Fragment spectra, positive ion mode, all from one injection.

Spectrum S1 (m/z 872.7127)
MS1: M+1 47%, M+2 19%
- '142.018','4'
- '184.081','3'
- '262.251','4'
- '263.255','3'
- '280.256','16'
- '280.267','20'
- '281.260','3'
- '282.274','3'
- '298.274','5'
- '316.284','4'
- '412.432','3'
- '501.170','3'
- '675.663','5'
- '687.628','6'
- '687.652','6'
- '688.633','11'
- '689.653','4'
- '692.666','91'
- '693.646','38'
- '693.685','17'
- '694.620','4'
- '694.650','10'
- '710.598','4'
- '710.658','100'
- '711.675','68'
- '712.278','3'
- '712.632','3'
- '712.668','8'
Ion C50H98NO10+, likely [M+H]+ of C50H97NO10; structure open. Likely class: Sphingolipids. A better scan would help confirm this. (p = 0.92). It comes off at 358 s. Collision energy 20.
Peaks:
- 710.658 C48H86O3+•
- 693.646 C47H83NO2+•
- 688.633 C45H84O4+•
- 687.652 C42H87O6+
- 675.663 C45H87O3+
- 316.284 C18H38NO3+
- 298.274 C18H36NO2+
- 262.251 C18H32N+

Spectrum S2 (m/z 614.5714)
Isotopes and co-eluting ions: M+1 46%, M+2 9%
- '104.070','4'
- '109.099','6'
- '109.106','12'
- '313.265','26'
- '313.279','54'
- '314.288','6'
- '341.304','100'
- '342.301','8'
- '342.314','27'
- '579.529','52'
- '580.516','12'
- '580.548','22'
Tentative composition C37H76NO5+. A better scan would help confirm this. It comes off at 359 s. Collision energy 20.

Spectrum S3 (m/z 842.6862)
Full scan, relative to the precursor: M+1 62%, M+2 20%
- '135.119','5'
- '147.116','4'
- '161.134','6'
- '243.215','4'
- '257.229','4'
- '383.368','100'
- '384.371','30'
Ion C52H92NO7+, likely [M+NH4]+ of C52H88O7; structure open. A better scan would help confirm this. (p = 0.71). It comes off at 360 s. Collision energy 20.
Peaks:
- 383.368 C28H47+
- 147.116 C11H15+

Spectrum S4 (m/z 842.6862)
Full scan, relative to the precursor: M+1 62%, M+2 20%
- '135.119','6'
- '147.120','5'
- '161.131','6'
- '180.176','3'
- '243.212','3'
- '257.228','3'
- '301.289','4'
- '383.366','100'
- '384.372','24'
Ion C52H92NO7+, likely [M+NH4]+ of C52H88O7; structure open. A better scan would help confirm this. (p = 0.71). It comes off at 360 s. Collision energy 20.
Peaks:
- 383.366 C28H47+

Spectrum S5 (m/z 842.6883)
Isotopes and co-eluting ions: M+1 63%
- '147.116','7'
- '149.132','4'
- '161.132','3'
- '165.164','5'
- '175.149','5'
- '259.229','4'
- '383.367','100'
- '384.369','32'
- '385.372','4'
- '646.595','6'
[M+NH4]+ of C52H88O7; a weak lead is CCCCCC=CCC=CCCCCCCCC(=O)OCC1OC(OC2CCC3(C)C(=CCC4C3CCC3(C)C(C(C)CCC(C)C(C)C)CCC43)C2)C(O)C(O)C1O or something close to it. Likely class: Steroids and steroid derivatives. (p = 0.52). It comes off at 361 s. Collision energy 20.
Peaks:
- 383.367 C28H47+
- 175.149 C13H19+
- 165.164 C12H21+
- 147.116 C11H15+
Ranked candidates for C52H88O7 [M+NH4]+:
- CCCCCC=CCC=CCCCCCCCC(=O)OCC1OC(OC2CCC3(C)C(=CCC4C3CCC3(C)C(C(C)CCC(C)C(C)C)CCC43)C2)C(O)C(O)C1O, p=52%
- other, p=48%

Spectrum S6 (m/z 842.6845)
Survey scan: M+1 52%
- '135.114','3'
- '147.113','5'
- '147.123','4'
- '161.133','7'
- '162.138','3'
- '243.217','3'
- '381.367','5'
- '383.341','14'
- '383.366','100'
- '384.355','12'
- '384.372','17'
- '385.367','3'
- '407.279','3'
Ion C52H92NO7+, likely [M+NH4]+ of C52H88O7; structure open. A better scan would help confirm this. (p = 0.71). It comes off at 363 s. Collision energy 20.
Peaks:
- 383.366 C28H47+
- 161.133 C12H17+

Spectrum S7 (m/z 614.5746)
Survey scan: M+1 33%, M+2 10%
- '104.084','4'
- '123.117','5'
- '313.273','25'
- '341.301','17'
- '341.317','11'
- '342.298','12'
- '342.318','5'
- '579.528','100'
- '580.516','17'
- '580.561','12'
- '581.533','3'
Tentative composition C37H76NO5+. A better scan would help confirm this. It comes off at 363 s. Collision energy 20.

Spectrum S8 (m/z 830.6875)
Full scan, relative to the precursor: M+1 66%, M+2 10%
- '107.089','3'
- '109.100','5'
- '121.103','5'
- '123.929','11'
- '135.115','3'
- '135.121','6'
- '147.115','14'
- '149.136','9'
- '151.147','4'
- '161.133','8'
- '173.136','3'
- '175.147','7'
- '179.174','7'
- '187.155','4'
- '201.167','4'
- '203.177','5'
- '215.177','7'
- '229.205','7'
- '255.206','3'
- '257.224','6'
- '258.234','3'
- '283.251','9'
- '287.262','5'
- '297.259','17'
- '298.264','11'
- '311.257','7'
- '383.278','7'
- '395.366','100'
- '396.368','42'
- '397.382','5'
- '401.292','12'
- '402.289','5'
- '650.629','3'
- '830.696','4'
[M+NH4]+ of C51H88O7; a weak lead is CCCCCCCCCCCCCCCCC(=O)OCC1OC(OC2CCC3(C)C(=CCC4C3CCC3(C)C(C(C)C=CC(C)C(C)C)CCC43)C2)C(O)C(O)C1O or something close to it. Likely class: Steroids and steroid derivatives. (p = 0.50). It comes off at 363 s. Collision energy 20.
Peaks:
- 830.696 C51H92NO7+ (precursor)
- 397.382 C29H49+
- 395.366 C29H47+
- 383.278 C22H39O5+
- 311.257 C19H35O3+
- 298.264 C22H34+•
- 297.259 C22H33+
- 161.133 C12H17+
Ranked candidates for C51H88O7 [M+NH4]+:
- 16:0-Glc-Stigmasterol, CCCCCCCCCCCCCCCC(=O)OCC1OC(OC2CCC3(C)C(=CCC4C3CCC3(C)C(C(C)C=CC(CC)C(C)C)CCC43)C2)C(O)C(O)C1O, p=30%
- Isofucosterol 3-O-[6-O-Hexadecanoyl-b-glucopyranoside], CC=C(CCC(C)C1CCC2C3CC=C4CC(OC5OC(COC(=O)CCCCCCCCCCCCCCC)C(O)C(O)C5O)CCC4(C)C3CCC12C)C(C)C, p=13%
- CCCCCCCCCCCCCCCCC(=O)OCC1OC(OC2CCC3(C)C(=CCC4C3CCC3(C)C(C(C)C=CC(C)C(C)C)CCC43)C2)C(O)C(O)C1O, p=10%
- cholesteryl 6-O-oleoyl-glucoside, CCCCCCCCC=CCCCCCCCC(=O)OCC1OC(OC2CCC3(C)C(=CCC4C3CCC3(C)C(C(C)CCCC(C)C)CCC43)C2)C(O)C(O)C1O, p=7%
- C=C(C)C(CC)CCC(C)C1CCC2C3CC=C4CC(OC5OC(COC(=O)CCCCCCCCCCCCCCC)C(O)C(O)C5O)CCC4(C)C3CCC12C, p=4%
- other, p=36%

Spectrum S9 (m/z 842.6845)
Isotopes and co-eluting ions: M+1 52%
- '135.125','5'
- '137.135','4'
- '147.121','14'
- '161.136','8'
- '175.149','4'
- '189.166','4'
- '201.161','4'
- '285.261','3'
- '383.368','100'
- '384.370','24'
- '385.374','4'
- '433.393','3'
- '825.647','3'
Ion C52H92NO7+, likely [M+NH4]+ of C52H88O7; structure open. A better scan would help confirm this. (p = 0.71). It comes off at 363 s. Collision energy 20.
Peaks:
- 383.368 C28H47+
- 175.149 C13H19+

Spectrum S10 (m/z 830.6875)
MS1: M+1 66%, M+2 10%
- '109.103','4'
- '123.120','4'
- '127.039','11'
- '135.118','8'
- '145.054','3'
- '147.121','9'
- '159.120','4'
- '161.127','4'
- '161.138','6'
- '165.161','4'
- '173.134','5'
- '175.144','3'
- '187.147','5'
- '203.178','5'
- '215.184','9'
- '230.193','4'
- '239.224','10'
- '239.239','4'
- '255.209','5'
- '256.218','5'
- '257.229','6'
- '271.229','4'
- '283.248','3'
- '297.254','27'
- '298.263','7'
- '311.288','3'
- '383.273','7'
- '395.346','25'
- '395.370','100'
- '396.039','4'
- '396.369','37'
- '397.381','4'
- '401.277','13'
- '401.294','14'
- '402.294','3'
[M+NH4]+ of C51H88O7; probably 16:0-Glc-Stigmasterol, CCCCCCCCCCCCCCCC(=O)OCC1OC(OC2CCC3(C)C(=CCC4C3CCC3(C)C(C(C)C=CC(CC)C(C)C)CCC43)C2)C(O)C(O)C1O or a near isomer. Likely class: Steroids and steroid derivatives. A better scan would help confirm this. (p = 0.86). It comes off at 364 s. Collision energy 20.
Peaks:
- 401.294 C25H39NO3+•
- 397.381 C29H49+
- 395.370 C29H47+
- 383.273 C29H35+
- 187.147 C14H19+
- 135.118 C10H15+
- 127.039 C6H7O3+
Ranked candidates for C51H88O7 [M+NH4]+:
- 16:0-Glc-Stigmasterol, CCCCCCCCCCCCCCCC(=O)OCC1OC(OC2CCC3(C)C(=CCC4C3CCC3(C)C(C(C)C=CC(CC)C(C)C)CCC43)C2)C(O)C(O)C1O, p=48%
- CCCCCCCCCCCCCCCCC(=O)OCC1OC(OC2CCC3(C)C(=CCC4C3CCC3(C)C(C(C)C=CC(C)C(C)C)CCC43)C2)C(O)C(O)C1O, p=6%
- other, p=46%

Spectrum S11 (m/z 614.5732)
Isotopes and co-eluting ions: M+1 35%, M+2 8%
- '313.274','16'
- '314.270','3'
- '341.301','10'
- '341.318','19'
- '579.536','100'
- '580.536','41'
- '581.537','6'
Tentative composition C37H76NO5+. It comes off at 365 s. Collision energy 20.
Peaks:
- 579.536 C37H71O4+ loss of H2O + NH3
- 313.274 C19H37O3+

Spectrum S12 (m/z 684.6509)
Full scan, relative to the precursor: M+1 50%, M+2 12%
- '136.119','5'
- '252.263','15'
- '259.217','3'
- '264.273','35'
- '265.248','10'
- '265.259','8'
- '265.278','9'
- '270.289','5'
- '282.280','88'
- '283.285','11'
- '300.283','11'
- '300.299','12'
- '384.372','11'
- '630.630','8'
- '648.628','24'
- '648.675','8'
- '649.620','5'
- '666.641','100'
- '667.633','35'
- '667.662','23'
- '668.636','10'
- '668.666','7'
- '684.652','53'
Ion C42H86NO5+, likely [M+H]+ of C42H85NO5; structure open. A better scan would help confirm this. (p = 0.90). It comes off at 365 s. Collision energy 20.
Peaks:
- 684.652 C42H86NO5+ (precursor)
- 666.641 C42H84NO4+ loss of H2O
- 648.628 C42H82NO3+ loss of 2 H2O
- 300.283 C22H36+•
- 282.280 C18H36NO+

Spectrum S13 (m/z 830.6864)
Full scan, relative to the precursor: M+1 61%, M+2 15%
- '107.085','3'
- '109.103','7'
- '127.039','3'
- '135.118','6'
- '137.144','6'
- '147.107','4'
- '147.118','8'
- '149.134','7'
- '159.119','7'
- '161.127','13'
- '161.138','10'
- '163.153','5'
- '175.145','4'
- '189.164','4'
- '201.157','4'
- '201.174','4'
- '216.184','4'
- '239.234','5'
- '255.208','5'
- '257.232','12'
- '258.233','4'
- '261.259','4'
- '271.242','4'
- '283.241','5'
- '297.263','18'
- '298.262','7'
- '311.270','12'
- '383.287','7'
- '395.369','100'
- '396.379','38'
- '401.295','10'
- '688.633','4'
Composition C51H92NO7+; not identified further. A better scan would help confirm this. It comes off at 366 s. Collision energy 20.

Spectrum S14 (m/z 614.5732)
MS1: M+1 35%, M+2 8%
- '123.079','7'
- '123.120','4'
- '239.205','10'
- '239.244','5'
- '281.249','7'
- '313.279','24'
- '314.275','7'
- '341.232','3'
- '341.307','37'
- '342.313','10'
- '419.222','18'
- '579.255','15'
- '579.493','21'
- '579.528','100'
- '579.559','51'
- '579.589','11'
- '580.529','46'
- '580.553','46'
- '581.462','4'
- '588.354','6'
Tentative composition C37H76NO5+. It comes off at 366 s. Collision energy 20.

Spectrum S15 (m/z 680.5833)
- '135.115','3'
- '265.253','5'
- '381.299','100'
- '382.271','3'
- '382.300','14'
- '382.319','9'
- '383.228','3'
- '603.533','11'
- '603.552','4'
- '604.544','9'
Ion C41H78NO6+, likely [M+NH4]+ of C41H74O6; structure open. Likely class: Glycerolipids. (p = 0.97). It comes off at 366 s. Collision energy 20.
Peaks:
- 603.533 C39H71O4+ loss of C2H7NO2
- 381.299 C23H41O4+
- 265.253 C18H33O+

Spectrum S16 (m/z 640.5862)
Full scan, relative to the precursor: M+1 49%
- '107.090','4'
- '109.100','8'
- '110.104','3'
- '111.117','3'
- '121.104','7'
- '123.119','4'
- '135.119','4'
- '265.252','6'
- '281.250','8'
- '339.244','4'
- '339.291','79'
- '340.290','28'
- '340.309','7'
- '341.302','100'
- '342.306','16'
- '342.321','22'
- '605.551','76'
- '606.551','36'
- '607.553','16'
Composition C39H78NO5+; not identified further. A better scan would help confirm this. It comes off at 367 s. Collision energy 20.

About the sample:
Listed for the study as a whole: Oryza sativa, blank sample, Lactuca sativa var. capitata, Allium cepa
Mass spectrometer: Waters Xevo G2 Q-Tof
Sample: tissue: seed; organism: Zea mays subsp. Mays
Dataset: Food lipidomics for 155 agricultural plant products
